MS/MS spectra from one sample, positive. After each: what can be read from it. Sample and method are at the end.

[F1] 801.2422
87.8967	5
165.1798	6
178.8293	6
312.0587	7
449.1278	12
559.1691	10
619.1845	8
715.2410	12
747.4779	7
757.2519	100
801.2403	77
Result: Tentative composition C33H46NaO21+. Estimated probability 0.68. Elutes at 287 s.
Peak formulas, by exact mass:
- 559.1691 C24H31O15+
- 715.2410 C30H44NaO18+ (C3H2O3 lost)
- 757.2519 C32H46NaO19+ (CO2 lost)
- 801.2403 C33H46NaO21+ (precursor)

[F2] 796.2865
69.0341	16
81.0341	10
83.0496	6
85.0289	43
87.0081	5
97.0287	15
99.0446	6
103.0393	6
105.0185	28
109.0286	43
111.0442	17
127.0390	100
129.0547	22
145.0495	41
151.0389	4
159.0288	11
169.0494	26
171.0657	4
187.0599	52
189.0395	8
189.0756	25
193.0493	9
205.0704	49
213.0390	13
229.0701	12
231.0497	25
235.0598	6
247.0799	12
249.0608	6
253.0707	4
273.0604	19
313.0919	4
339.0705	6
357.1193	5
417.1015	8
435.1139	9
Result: C33H50NO21+; most likely C33H46O21 as [M+NH4]+. No structure assigned. Estimated probability 0.79. Elutes at 286 s.
Peak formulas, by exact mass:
- 69.0341 C4H5O+
- 81.0341 C5H5O+
- 83.0496 C5H7O+
- 85.0289 C4H5O2+
- 87.0081 C3H3O3+
- 97.0287 C5H5O2+
- 99.0446 C5H7O2+
- 103.0393 C4H7O3+
- 105.0185 C3H5O4+
- 109.0286 C6H5O2+
- 111.0442 C6H7O2+
- 127.0390 C6H7O3+
- 129.0547 C6H9O3+
- 145.0495 C6H9O4+
- 151.0389 C8H7O3+
- 159.0288 C6H7O5+
- 169.0494 C8H9O4+
- 171.0657 C8H11O4+
- 187.0599 C8H11O5+
- 189.0395 C7H9O6+
- 189.0756 C8H13O5+
- 193.0493 C10H9O4+
- 205.0704 C8H13O6+
- 213.0390 C9H9O6+
- 229.0701 C10H13O6+
- 231.0497 C9H11O7+
- 235.0598 C12H11O5+
- 249.0608 C9H13O8+
- 253.0707 C12H13O6+
- 273.0604 C11H13O8+
- 313.0919 C14H17O8+
- 339.0705 C15H15O9+
- 357.1193 C16H21O9+
- 417.1015 C17H21O12+
- 435.1139 C17H23O13+

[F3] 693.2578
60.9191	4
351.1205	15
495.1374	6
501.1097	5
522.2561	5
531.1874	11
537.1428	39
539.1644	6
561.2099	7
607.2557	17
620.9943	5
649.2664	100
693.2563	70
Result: C28H46NaO18+; most likely C28H46O18 as [M+Na]+. No structure assigned. Estimated probability 0.84. Elutes at 289 s.
Peak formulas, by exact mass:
- 495.1374 C19H27O15+
- 501.1097 C17H25O17+
- 531.1874 C18H36NaO16+
- 607.2557 C25H44NaO15+ (C3H2O3 lost)
- 649.2664 C27H46NaO16+ (CO2 lost)
- 693.2563 C28H46NaO18+ (precursor)

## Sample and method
Organism or sample type: Teucrium scorodonia
MS platform: Orbitrap Fusion
Setting: botanical garden, adult live plants
Material: flower
Dataset: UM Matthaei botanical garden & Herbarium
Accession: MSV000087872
